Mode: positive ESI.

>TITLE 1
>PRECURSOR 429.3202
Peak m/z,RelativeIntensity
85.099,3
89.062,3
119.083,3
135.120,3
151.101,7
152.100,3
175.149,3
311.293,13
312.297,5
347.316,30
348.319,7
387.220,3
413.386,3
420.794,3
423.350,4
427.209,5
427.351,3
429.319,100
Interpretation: Best ion formula, uncertain: C22H46NaO6+. Another ion of the same compound would help confirm this. RT = 6.8 min.
Peak assignments: 175.149: C13H19+; 311.293: C20H39O2+; 347.316: C20H43O4+; 429.319: C22H46NaO6+ (precursor)

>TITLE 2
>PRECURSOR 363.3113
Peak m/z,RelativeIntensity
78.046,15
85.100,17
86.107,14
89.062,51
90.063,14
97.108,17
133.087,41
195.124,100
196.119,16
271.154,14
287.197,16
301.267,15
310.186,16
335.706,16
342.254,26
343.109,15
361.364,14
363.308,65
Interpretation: [M+H]+ of C20H42O5; a weak lead is 3,6,9,12-Tetraoxatetracosan-1-ol, CCCCCCCCCCCCOCCOCCOCCOCCO or something close to it. RT = 6.8 min

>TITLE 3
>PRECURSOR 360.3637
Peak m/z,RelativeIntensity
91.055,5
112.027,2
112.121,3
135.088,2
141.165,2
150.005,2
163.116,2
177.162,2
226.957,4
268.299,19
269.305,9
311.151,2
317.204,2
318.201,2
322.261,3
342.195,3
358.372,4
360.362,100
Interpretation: [M]+ of C25H46N; a weak lead is Cetalkonium, CCCCCCCCCCCCCCCC[N+](C)(C)Cc1ccccc1 or something close to it. Class: Benzene and substituted derivatives. RT = 6.9 min.
Ranked candidates: Cetalkonium, CCCCCCCCCCCCCCCC[N+](C)(C)Cc1ccccc1 as [M]+ (62%); N-benzyloctadecan-1-amine, CCCCCCCCCCCCCCCCCCNCc1ccccc1 as [M+H]+ (4%); something else (34%)
Peak assignments: 91.055: C7H7+; 141.165: C10H21+; 177.162: C13H21+; 268.299: C18H38N+; 360.362: C25H46N+ (precursor)

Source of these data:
Sample origin: Homo sapiens
Instrument: maXis
Extract: ethanol-water (1:1)
Method: maXis Impact, ESI positive
Time: 4 months after first collection (Time2)
Material: phone surface swab
Dataset: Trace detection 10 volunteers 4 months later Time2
